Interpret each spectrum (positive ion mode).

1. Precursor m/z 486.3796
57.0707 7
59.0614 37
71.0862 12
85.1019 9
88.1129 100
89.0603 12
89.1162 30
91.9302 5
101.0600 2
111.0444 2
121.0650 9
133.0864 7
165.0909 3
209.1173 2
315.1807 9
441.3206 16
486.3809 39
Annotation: Tentative composition C27H52NO6+. Confidence 0.58. Retention time: 3.5 min.
Peak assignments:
- 486.3809 C27H52NO6+ (precursor)
- 441.3206 C25H45O6+ (C2H7N lost)
- 315.1807 C16H27O6+ (C11H25N lost)
- 121.0650 C8H9O+
- 85.1019 C6H13+
- 71.0862 C5H11+
- 57.0707 C4H9+

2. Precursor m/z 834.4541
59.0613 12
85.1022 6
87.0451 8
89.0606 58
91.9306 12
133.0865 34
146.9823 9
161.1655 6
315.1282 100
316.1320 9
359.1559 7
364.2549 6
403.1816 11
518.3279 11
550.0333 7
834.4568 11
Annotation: Small ions: 161.1655 C8H21N2O+, 89.0606 C4H9O2+, 87.0451 C4H7O2+, 85.1022 C6H13+, 59.0613 C2H7N2+. Often a marker: 89.0606 (polyethylene glycol unit); isomers are possible. No confident formula. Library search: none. Retention time: 3.7 min.

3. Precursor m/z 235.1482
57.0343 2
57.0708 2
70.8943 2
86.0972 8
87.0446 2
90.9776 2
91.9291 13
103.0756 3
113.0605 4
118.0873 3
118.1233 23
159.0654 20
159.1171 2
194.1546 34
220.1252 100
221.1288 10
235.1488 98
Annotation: Small ions: 118.1233 C6H16NO+, 86.0972 C5H12N+. No confident formula. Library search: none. Retention time: 3.7 min.

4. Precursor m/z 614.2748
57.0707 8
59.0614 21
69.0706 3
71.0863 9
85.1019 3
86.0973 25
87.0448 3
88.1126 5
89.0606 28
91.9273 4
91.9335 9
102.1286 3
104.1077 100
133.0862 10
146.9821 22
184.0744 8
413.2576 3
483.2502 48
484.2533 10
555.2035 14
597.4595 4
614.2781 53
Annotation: Mass differences fit C3H9N to 555.2035. Small ions: 104.1077 C5H14NO+, 89.0606 C4H9O2+, 88.1126 C5H14N+, 86.0973 C5H12N+, 71.0863 C5H11+, 59.0614 C2H7N2+, 57.0707 C4H9+. Often a marker: 104.1077 (choline), 89.0606 (polyethylene glycol unit); isomers are possible. No confident formula. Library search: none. Retention time: 3.7 min.

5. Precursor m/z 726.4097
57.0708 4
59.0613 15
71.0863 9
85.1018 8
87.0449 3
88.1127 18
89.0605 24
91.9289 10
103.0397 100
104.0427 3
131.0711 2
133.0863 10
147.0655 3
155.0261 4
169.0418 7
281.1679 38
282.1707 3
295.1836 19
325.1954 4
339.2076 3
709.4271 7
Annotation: Small ions: 103.0397 C4H7O3+, 89.0605 C4H9O2+, 88.1127 C5H14N+, 85.1018 C6H13+, 71.0863 C5H11+, 59.0613 C2H7N2+. Often a marker: 89.0605 (polyethylene glycol unit); isomers are possible. No confident formula. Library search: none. Retention time: 3.7 min.

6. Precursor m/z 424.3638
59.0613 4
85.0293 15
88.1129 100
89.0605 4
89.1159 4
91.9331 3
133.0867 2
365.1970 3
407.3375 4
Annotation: Tentative composition C22H50NO6+. Likely class: Organooxygen compounds. Confidence 0.86. Retention time: 3.7 min.
Peak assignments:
- 85.0293 C4H5O2+

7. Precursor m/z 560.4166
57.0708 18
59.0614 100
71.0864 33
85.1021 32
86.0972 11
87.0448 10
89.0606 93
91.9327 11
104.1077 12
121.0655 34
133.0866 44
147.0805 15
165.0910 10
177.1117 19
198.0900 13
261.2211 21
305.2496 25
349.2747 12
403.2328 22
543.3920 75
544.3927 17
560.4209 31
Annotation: Likely formula C30H54O8 ([M+NH4]+, ion C30H58NO8+). Confidence 0.98. Retention time: 3.8 min.
Peak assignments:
- 560.4209 C30H58NO8+ (precursor)
- 543.3920 C30H55O8+ (NH3 lost)
- 403.2328 C20H35O8+ (C10H23N lost)
- 305.2496 C20H33O2+
- 261.2211 C18H29O+
- 165.0910 C10H13O2+
- 147.0805 C10H11O+
- 121.0655 C8H9O+
- 87.0448 C4H7O2+
- 85.1021 C6H13+
- 71.0864 C5H11+
- 57.0708 C4H9+

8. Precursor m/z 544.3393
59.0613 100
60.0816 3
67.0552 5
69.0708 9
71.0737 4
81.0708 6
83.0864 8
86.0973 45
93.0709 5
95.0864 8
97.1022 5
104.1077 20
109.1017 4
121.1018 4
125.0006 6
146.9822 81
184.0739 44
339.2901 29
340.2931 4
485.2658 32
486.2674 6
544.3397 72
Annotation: Tentative composition C26H52NNaO7P+. Likely class: Glycerophospholipids. Confidence 0.81. Retention time: 3.8 min.
Peak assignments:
- 544.3397 C26H52NNaO7P+ (precursor)
- 485.2658 C23H43NaO7P+ (C3H9N lost)
- 146.9822 C2H5NaO4P+
- 104.1077 C5H14NO+
- 97.1022 C7H13+
- 95.0864 C7H11+
- 93.0709 C7H9+
- 86.0973 C5H12N+
- 83.0864 C6H11+
- 81.0708 C6H9+
- 69.0708 C5H9+
- 67.0552 C5H7+

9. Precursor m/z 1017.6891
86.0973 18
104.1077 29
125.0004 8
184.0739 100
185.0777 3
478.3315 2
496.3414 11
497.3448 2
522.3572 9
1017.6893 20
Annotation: Small ions: 104.1077 C5H14NO+, 86.0973 C5H12N+. Often a marker: 104.1077 (choline); isomers are possible. No confident formula. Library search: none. Retention time: 3.8 min.

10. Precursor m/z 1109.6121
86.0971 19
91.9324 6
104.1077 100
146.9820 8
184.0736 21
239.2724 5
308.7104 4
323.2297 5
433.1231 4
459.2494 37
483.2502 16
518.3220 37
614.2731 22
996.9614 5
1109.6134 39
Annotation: Small ions: 104.1077 C5H14NO+, 86.0971 C5H12N+. Often a marker: 104.1077 (choline); isomers are possible. No confident formula. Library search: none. Retention time: 3.8 min.

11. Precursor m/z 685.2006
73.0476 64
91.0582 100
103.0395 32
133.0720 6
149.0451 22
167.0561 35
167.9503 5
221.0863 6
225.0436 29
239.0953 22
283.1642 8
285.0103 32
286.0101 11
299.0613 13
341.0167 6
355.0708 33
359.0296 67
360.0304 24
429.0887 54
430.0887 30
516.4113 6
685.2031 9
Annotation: Reads as siloxane background ion. Confidence 0.95. Retention time: 3.8 min.

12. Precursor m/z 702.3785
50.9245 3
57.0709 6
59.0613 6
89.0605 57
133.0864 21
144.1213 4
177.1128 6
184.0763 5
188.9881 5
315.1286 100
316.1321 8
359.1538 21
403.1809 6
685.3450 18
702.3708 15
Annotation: Small ions: 89.0605 C4H9O2+, 59.0613 C2H7N2+, 57.0709 C4H9+. Often a marker: 89.0605 (polyethylene glycol unit); isomers are possible. No confident formula. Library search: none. Retention time: 3.8 min.

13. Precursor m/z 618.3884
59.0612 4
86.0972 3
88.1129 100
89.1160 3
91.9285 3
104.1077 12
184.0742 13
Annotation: Small ions: 104.1077 C5H14NO+, 88.1129 C5H14N+. No confident formula. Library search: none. Retention time: 3.9 min.

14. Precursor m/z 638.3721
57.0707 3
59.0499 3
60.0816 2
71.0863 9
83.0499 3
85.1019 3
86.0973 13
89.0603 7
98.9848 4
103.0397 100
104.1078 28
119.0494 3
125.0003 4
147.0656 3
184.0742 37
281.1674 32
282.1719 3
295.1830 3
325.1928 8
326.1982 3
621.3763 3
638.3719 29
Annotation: Small ions: 104.1078 C5H14NO+, 103.0397 C4H7O3+, 89.0603 C4H9O2+, 86.0973 C5H12N+, 71.0863 C5H11+. Often a marker: 104.1078 (choline); isomers are possible. No confident formula. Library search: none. Retention time: 3.9 min.

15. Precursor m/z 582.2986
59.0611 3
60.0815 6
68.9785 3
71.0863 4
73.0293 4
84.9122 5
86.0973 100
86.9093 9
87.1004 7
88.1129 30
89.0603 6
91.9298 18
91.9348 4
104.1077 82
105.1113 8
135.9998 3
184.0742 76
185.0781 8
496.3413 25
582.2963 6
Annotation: Probably LPC 20:4, C28H50NO7P, as [M+K]+. Confidence 0.76. Retention time: 3.9 min.
Peak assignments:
- 582.2963 C28H50KNO7P+ (precursor)
- 104.1077 C5H14NO+
- 88.1129 C5H14N+
- 86.0973 C5H12N+
- 60.0815 C3H10N+

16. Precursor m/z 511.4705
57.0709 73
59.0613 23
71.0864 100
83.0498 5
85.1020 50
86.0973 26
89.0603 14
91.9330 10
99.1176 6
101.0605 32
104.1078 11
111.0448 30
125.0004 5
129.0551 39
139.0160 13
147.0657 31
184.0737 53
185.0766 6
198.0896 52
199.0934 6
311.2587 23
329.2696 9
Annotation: Small ions: 104.1078 C5H14NO+, 99.1176 C7H15+, 89.0603 C4H9O2+, 86.0973 C5H12N+, 85.1020 C6H13+, 71.0864 C5H11+, 59.0613 C2H7N2+, 57.0709 C4H9+. No confident formula. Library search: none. Retention time: 4.0 min.

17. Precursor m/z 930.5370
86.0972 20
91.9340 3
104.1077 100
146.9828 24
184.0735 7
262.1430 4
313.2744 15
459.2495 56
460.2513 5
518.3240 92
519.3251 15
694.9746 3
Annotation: Small ions: 104.1077 C5H14NO+, 86.0972 C5H12N+. Often a marker: 104.1077 (choline); isomers are possible. No confident formula. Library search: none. Retention time: 4.0 min.

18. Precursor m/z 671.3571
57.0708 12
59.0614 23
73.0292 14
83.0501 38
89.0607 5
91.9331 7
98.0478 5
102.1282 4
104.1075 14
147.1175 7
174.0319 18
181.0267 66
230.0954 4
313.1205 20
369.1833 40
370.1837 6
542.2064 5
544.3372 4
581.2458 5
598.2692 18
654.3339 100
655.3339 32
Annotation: Mass differences fit NH3 to 654.3339. Small ions: 147.1175 C11H15+, 104.1075 C5H14NO+, 89.0607 C4H9O2+, 73.0292 C3H5O2+, 59.0614 C2H7N2+, 57.0708 C4H9+. Formula candidates: C42H47N4O4+, score 0.14; C36H51N2O10+, score 0.11. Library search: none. Retention time: 4.1 min.

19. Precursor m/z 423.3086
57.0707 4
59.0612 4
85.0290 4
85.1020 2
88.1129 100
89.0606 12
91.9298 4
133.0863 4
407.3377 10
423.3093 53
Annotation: Small ions: 89.0606 C4H9O2+, 88.1129 C5H14N+. No confident formula. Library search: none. Retention time: 4.1 min.

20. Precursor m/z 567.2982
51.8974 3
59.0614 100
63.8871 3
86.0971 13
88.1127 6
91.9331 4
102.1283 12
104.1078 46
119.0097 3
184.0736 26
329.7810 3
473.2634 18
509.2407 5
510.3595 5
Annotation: Small ions: 104.1078 C5H14NO+, 102.1283 C6H16N+, 88.1127 C5H14N+, 86.0971 C5H12N+, 59.0614 C2H7N2+. Often a marker: 104.1078 (choline); isomers are possible. No confident formula. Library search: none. Retention time: 4.2 min.

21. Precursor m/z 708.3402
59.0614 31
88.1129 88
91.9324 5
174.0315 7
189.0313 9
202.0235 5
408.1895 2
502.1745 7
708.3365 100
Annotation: Small ions: 88.1129 C5H14N+, 59.0614 C2H7N2+. No confident formula. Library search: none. Retention time: 4.3 min.

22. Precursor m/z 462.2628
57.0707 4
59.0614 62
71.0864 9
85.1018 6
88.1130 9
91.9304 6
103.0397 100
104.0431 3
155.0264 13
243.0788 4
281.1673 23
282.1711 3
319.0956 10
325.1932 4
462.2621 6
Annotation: Tentative composition C23H41ClNO6+. Confidence 0.61. Retention time: 4.3 min.
Ranked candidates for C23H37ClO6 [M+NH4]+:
- 12% CCCCCCCCCc1ccc(OCCOCCOCCOCC(=O)O)c(Cl)c1 (in silico)
- 88% not listed
Peak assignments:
- 462.2621 C23H41ClNO6+ (precursor)
- 319.0956 C14H20ClO6+ (C9H21N lost)
- 281.1673 C17H26ClO+ (C6H15NO5 lost)
- 243.0788 C12H16ClO3+
- 155.0264 C8H8ClO+
- 103.0397 C4H7O3+
- 85.1018 C6H13+
- 71.0864 C5H11+
- 57.0707 C4H9+

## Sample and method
Organism: Homo sapiens
Instrument: Q-Exactive
Study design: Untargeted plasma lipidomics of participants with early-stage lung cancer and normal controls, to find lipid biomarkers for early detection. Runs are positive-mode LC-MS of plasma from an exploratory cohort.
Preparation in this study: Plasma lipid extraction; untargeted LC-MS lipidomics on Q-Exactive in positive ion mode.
Method: positive mode LC-MS, Q-Exactive
Material: plasma
Clinical group: normal control
Data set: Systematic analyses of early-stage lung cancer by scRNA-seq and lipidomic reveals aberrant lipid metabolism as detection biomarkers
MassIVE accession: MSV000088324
